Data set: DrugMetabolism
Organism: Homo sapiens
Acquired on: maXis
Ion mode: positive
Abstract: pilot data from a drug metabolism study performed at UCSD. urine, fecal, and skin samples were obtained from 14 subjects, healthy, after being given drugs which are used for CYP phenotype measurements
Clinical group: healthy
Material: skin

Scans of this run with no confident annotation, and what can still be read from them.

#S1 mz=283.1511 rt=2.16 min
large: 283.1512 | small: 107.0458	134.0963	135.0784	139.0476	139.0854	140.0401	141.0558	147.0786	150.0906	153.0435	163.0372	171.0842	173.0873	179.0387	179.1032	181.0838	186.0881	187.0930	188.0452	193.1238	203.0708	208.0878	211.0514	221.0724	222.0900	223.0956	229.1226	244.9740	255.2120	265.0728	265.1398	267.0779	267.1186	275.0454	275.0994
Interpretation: Precursor loses H2O to 265.1398. Low-mass fragments fit 134.0963 C9H12N+.

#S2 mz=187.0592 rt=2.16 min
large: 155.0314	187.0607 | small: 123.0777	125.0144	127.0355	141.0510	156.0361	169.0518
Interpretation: The ion is C8H11O5+. A better scan would help confirm this. Some main peaks are unassigned, so the spectrum may be mixed.

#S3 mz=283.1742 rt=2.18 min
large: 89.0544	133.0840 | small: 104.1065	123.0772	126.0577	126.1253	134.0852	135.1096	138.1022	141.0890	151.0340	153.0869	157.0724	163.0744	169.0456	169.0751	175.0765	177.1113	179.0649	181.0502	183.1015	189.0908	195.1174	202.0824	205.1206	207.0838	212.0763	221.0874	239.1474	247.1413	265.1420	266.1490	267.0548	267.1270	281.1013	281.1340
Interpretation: [M+H]+ of C12H26O7; best candidate, uncertain: Hexaethylene glycol, OCCOCCOCCOCCOCCOCCO.
Fragment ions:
133.0840 = C6H13O3+
141.0890 = C8H13O2+
177.1113 = C8H17O4+
183.1015 = C10H15O3+
239.1474 = C10H23O6+
Structure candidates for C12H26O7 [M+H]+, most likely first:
Hexaethylene glycol, OCCOCCOCCOCCOCCOCCO, p=58%
not listed, p=42%

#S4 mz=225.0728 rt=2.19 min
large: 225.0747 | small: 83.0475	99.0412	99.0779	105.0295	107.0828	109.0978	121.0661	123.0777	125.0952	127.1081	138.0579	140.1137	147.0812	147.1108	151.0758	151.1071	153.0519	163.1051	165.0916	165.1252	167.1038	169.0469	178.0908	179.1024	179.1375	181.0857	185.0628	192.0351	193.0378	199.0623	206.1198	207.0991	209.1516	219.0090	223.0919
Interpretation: Best ion formula, uncertain: C9H14NaO5+. The call may need more than this one scan.

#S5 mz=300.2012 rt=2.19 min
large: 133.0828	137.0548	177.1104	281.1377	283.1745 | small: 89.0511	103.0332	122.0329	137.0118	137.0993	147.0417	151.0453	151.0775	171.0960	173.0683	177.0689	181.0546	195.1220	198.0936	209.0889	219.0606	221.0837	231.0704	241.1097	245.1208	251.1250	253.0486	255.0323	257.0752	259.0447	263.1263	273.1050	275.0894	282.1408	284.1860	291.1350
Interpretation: Best ion formula, uncertain: C12H30NO7+. This ion alone may not settle the call.

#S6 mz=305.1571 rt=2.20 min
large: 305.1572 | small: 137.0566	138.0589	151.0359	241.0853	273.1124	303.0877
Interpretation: [M+Na]+ of C12H26O7; best candidate, uncertain: Hexaethylene glycol, OCCOCCOCCOCCOCCOCCO. This ion alone may not settle the call.

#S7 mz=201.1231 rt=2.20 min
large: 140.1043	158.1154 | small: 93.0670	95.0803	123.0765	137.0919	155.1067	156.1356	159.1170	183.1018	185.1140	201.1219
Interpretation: The ion is C9H17N2O3+. A better scan would help confirm this. Some main peaks are unassigned, so the spectrum may be mixed.

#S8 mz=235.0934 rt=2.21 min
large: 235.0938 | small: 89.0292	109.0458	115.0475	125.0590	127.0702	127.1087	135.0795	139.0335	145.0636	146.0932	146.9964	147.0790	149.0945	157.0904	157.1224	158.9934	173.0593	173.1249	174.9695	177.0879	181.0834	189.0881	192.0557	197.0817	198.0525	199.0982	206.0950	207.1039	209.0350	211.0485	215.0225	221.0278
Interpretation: Best ion formula, uncertain: C11H16NaO4+. This ion alone may not settle the call.

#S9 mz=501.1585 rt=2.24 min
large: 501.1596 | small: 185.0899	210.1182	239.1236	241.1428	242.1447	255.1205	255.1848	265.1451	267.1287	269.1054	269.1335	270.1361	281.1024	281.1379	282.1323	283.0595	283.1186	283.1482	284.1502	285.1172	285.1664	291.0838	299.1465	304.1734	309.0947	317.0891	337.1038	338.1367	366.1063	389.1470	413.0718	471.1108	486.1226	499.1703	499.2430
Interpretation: [M+Na]+ of C20H30O13; a weak lead is Kelampayoside A, COc1cc(OC2OC(COC3OCC(O)(CO)C3O)C(O)C(O)C2O)cc(OC)c1OC or something close to it. A better scan would help confirm this.
Fragment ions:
239.1236 = C11H20NaO4+
241.1428 = C13H21O4+
265.1451 = C15H21O4+
269.1335 = C12H22NaO5+
281.1024 = C14H17O6+
281.1379 = C15H21O5+
283.0595 = C7H16NaO10+
283.1186 = C14H19O6+
283.1482 = C13H24NaO5+
285.1172 = C10H21O9+
291.0838 = C13H16NaO6+
471.1108 = C18H24NaO13+
501.1596 = precursor

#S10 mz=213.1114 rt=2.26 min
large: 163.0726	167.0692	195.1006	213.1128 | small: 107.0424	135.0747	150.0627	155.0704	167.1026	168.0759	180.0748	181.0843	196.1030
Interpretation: [M+H]+ of C11H16O4; best candidate, uncertain: 4-(3-hydroxypropyl)-2,6-dimethoxyphenol, COc1cc(CCCO)cc(OC)c1O. Likely class: Phenols.
Fragment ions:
155.0704 = C8H11O3+
167.0692 = C9H11O3+
181.0843 = C10H13O3+
195.1006 = C11H15O3+
213.1128 = precursor
Structure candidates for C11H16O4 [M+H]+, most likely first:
4-(3-hydroxypropyl)-2,6-dimethoxyphenol, COc1cc(CCCO)cc(OC)c1O, p=55%
not listed, p=45%

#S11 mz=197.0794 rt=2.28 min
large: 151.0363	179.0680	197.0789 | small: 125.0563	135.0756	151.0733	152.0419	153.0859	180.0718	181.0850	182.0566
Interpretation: The ion is C10H13O4+. A better scan would help confirm this.

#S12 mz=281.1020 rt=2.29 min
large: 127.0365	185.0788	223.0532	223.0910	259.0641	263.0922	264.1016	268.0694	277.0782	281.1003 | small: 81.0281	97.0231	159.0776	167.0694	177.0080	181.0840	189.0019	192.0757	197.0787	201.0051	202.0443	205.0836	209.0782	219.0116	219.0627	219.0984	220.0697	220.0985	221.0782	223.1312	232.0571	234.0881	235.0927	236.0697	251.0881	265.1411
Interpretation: The ion is C14H17O6+. May be an in-source fragment.

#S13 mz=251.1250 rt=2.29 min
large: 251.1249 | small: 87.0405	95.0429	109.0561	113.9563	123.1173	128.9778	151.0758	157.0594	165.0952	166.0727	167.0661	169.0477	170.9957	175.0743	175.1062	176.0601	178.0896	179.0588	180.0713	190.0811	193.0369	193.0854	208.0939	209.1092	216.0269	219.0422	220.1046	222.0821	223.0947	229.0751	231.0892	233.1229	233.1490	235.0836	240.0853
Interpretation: The ion is C14H19O4+. May be an in-source fragment.

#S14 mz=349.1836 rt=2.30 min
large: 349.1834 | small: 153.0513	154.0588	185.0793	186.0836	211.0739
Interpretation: [M+Na]+ of C14H30O8; best candidate, uncertain: heptaethylene glycol, OCCOCCOCCOCCOCCOCCOCCO. This ion alone may not settle the call.

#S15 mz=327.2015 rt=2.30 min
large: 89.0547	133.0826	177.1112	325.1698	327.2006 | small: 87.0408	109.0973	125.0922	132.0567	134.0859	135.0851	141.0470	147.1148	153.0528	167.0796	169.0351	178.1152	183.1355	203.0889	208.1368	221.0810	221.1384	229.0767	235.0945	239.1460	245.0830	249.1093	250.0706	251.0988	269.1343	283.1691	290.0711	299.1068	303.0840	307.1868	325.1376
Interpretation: Best ion formula, uncertain: C14H31O8+. Some main peaks are unassigned, so the spectrum may be mixed.
